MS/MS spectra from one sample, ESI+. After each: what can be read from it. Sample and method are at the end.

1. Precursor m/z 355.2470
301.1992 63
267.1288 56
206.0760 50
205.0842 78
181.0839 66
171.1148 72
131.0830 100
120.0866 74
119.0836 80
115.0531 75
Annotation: Best ion formula, uncertain: C20H35O5+. A better scan would help confirm this. Some main peaks are unassigned, so the spectrum may be mixed. Retention time: 1622 s.

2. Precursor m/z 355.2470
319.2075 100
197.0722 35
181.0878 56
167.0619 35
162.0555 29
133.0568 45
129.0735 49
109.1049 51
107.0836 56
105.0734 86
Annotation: Best ion formula, uncertain: C20H35O5+. A better scan would help confirm this. Some main peaks are unassigned, so the spectrum may be mixed. Retention time: 1625 s.

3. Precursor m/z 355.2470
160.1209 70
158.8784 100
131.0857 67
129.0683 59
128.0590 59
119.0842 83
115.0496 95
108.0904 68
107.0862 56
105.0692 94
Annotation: Best ion formula, uncertain: C20H35O5+. A better scan would help confirm this. Some main peaks are unassigned, so the spectrum may be mixed. Retention time: 1664 s.

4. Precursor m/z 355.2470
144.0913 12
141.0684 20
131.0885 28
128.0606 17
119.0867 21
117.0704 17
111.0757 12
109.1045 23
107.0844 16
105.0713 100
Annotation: Composition C20H35O5+; not identified further. Retention time: 1677 s.

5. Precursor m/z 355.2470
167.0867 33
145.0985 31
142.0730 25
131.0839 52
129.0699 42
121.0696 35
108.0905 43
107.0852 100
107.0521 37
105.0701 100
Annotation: Composition C20H35O5+; not identified further. Some main peaks are unassigned, so the spectrum may be mixed. Retention time: 1679 s.

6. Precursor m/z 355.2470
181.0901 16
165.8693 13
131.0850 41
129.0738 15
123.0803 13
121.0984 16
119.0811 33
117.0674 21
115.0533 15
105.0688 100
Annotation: Best ion formula, uncertain: C20H35O5+. Retention time: 1713 s.

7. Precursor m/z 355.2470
145.1025 27 C11H13+
135.1178 29 C10H15+
131.0839 21
129.0676 15
122.1047 35
121.0651 15 C8H9O+
117.0663 15
107.0898 16
106.0317 17
105.0701 100 C8H9+
Annotation: Best ion formula, uncertain: C20H35O5+. Retention time: 1725 s.

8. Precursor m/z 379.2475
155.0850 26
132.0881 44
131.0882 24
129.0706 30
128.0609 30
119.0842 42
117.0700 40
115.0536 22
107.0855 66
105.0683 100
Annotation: Best ion formula, uncertain: C22H35O5+. Retention time: 1997 s.

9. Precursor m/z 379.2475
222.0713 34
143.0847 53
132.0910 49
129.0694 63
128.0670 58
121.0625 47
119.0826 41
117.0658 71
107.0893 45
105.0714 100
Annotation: Best ion formula, uncertain: C22H35O5+. Some main peaks are unassigned, so the spectrum may be mixed. Retention time: 2000 s.

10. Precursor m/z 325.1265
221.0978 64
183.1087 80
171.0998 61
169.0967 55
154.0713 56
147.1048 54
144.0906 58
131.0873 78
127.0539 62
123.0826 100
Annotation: Best ion formula, uncertain: C16H21O7+. A better scan would help confirm this. Some main peaks are unassigned, so the spectrum may be mixed. Retention time: 2027 s.

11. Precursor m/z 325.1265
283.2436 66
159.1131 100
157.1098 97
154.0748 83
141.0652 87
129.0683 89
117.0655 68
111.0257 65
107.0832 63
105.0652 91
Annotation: Best ion formula, uncertain: C16H21O7+. A better scan would help confirm this. Some main peaks are unassigned, so the spectrum may be mixed. Retention time: 2030 s.

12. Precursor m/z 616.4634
546.9309 7
372.8226 37
325.1234 7
227.1275 10
201.0905 22
175.1306 7
173.0511 7
121.0652 8 C8H9O+
117.0906 100 C6H13O2+
115.0732 20
Annotation: Tentatively PPG (10), CC(O)COC(C)COC(C)COC(C)COC(C)COC(C)COC(C)COC(C)COC(C)COC(C)CO or a related isomer (C30H62O11, [M+NH4]+). Retention time: 2052 s.
Possible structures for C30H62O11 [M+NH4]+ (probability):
  41% PPG (10), CC(O)COC(C)COC(C)COC(C)COC(C)COC(C)COC(C)COC(C)COC(C)COC(C)CO
  59% something else

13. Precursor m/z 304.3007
213.2399 19
212.2378 100 C14H30N+ (C7H8 lost)
168.0890 12
146.0334 8
133.1012 6 C10H13+
132.0944 11 C10H12+•
131.0835 8
123.1106 6
117.0727 7
109.0705 6
Annotation: Best ion formula, uncertain: C21H38N+. Retention time: 2054 s.

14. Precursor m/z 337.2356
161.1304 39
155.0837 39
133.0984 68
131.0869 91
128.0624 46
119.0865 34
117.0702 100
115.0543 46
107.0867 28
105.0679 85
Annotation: Best ion formula, uncertain: C20H33O4+. Some main peaks are unassigned, so the spectrum may be mixed. Retention time: 2066 s.

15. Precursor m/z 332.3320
212.2369 2
120.0892 14
119.0855 100 C9H11+
118.0737 4
117.0699 26 C9H9+
115.0534 3
104.0613 6
103.0536 6
Annotation: Tentatively dodecyl-[(4-ethylphenyl)methyl]-dimethylazanium, CCCCCCCCCCCC[N+](C)(C)Cc1ccc(CC)cc1 or a related isomer (C23H42N, [M]+). Retention time: 2069 s.
Possible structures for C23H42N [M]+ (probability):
  58% dodecyl-[(4-ethylphenyl)methyl]-dimethylazanium, CCCCCCCCCCCC[N+](C)(C)Cc1ccc(CC)cc1
  42% something else

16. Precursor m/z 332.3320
120.0889 13
119.0857 100 C9H11+
117.0701 17 C9H9+
115.0545 2
104.0622 6
103.0545 3
Annotation: Tentatively dodecyl-[(4-ethylphenyl)methyl]-dimethylazanium, CCCCCCCCCCCC[N+](C)(C)Cc1ccc(CC)cc1 or a related isomer (C23H42N, [M]+). Retention time: 2075 s.
Possible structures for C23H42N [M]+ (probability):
  58% dodecyl-[(4-ethylphenyl)methyl]-dimethylazanium, CCCCCCCCCCCC[N+](C)(C)Cc1ccc(CC)cc1
  42% something else

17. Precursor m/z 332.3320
240.2693 10 C16H34N+ (C7H8 lost)
120.0894 17
119.0854 100 C9H11+
117.0695 28 C9H9+
115.0557 2
104.0642 5
103.0537 3
Annotation: Tentatively dodecyl-[(4-ethylphenyl)methyl]-dimethylazanium, CCCCCCCCCCCC[N+](C)(C)Cc1ccc(CC)cc1 or a related isomer (C23H42N, [M]+). Retention time: 2084 s.
Possible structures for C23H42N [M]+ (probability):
  57% dodecyl-[(4-ethylphenyl)methyl]-dimethylazanium, CCCCCCCCCCCC[N+](C)(C)Cc1ccc(CC)cc1
  43% something else

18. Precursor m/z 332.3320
242.2778 3
240.2665 7
123.0761 3
120.0877 17
119.0854 100 C9H11+
118.0720 7
117.0686 22
115.0533 5
104.0611 8
103.0540 8 C8H7+
Annotation: Tentatively dodecyl-[(4-ethylphenyl)methyl]-dimethylazanium, CCCCCCCCCCCC[N+](C)(C)Cc1ccc(CC)cc1 or a related isomer (C23H42N, [M]+). Retention time: 2087 s.
Possible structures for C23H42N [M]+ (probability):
  56% dodecyl-[(4-ethylphenyl)methyl]-dimethylazanium, CCCCCCCCCCCC[N+](C)(C)Cc1ccc(CC)cc1
  44% something else

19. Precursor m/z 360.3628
120.0891 14
119.0855 100 C9H11+
118.0703 3
117.0702 10 C9H9+
105.0677 2
104.0615 4
103.0539 4
Annotation: Tentatively (4-ethylphenyl)methyl-dimethyl-tetradecylazanium, CCCCCCCCCCCCCC[N+](C)(C)Cc1ccc(CC)cc1 or a related isomer (C25H46N, [M]+). Class: Benzene and substituted derivatives. Retention time: 2112 s.
Possible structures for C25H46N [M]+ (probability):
  59% (4-ethylphenyl)methyl-dimethyl-tetradecylazanium, CCCCCCCCCCCCCC[N+](C)(C)Cc1ccc(CC)cc1
  41% something else

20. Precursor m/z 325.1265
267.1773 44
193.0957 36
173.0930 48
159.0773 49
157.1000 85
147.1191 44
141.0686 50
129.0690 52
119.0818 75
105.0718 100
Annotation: Best ion formula, uncertain: C16H21O7+. A better scan would help confirm this. Some main peaks are unassigned, so the spectrum may be mixed. Retention time: 2118 s.

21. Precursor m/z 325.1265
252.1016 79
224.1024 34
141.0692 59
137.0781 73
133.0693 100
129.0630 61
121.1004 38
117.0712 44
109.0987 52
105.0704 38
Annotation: Best ion formula, uncertain: C16H21O7+. A better scan would help confirm this. Some main peaks are unassigned, so the spectrum may be mixed. Retention time: 2130 s.

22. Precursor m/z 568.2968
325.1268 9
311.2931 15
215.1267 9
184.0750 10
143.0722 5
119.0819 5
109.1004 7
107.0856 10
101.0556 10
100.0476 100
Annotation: Best ion formula, uncertain: C25H46NO13+. The call may need more than this one scan. Some main peaks are unassigned, so the spectrum may be mixed. Retention time: 2157 s.

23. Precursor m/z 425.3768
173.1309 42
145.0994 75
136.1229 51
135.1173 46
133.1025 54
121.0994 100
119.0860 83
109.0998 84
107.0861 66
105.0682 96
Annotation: Composition C30H49O+; not identified further. Some main peaks are unassigned, so the spectrum may be mixed. Retention time: 2278 s.

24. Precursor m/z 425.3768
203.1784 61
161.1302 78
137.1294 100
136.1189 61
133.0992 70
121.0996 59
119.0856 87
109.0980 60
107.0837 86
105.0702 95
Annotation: Best ion formula, uncertain: C30H49O+. Some main peaks are unassigned, so the spectrum may be mixed. Retention time: 2284 s.

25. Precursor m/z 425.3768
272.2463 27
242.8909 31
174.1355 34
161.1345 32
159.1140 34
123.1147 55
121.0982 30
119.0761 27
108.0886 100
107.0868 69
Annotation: Best ion formula, uncertain: C30H49O+. Some main peaks are unassigned, so the spectrum may be mixed. Retention time: 2293 s.

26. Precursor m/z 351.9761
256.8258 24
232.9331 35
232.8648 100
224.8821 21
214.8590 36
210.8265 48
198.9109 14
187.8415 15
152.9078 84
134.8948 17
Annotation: Reads as inorganic or metal-containing ion. Retention time: 2335 s.

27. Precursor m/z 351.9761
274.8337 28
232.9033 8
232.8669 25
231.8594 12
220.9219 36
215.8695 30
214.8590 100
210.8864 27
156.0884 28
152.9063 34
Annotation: Reads as inorganic or metal-containing ion. Retention time: 2358 s.

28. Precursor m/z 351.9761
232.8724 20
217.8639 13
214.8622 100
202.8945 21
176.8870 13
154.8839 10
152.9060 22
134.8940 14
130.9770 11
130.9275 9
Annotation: Reads as inorganic or metal-containing ion. Retention time: 2362 s.

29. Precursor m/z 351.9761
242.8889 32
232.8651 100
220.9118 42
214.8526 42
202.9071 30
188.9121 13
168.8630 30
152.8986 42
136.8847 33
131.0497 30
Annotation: Reads as inorganic or metal-containing ion. Retention time: 2370 s.

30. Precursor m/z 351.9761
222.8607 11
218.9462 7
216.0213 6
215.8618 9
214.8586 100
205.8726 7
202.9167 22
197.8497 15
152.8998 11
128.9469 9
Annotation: Reads as inorganic or metal-containing ion. Retention time: 2378 s.

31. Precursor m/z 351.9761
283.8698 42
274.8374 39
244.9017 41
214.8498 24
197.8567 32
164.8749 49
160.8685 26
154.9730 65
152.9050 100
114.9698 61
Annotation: Reads as inorganic or metal-containing ion. Retention time: 2392 s.

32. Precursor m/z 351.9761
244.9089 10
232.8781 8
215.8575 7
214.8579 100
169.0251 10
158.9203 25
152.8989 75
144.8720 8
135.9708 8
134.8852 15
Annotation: Reads as inorganic or metal-containing ion. Retention time: 2399 s.

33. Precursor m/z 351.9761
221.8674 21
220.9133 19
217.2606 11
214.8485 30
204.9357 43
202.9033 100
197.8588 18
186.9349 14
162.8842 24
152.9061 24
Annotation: Reads as inorganic or metal-containing ion. Retention time: 2439 s.

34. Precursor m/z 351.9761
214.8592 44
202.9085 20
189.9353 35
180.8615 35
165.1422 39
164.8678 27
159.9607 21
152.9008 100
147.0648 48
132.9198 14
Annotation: Reads as inorganic or metal-containing ion. Retention time: 2467 s.

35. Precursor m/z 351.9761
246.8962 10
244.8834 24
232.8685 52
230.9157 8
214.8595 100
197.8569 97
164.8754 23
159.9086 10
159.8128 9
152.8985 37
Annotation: Reads as inorganic or metal-containing ion. Retention time: 2487 s.

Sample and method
Acquired on: 6530 QTOF
Run details: run type: blank
Data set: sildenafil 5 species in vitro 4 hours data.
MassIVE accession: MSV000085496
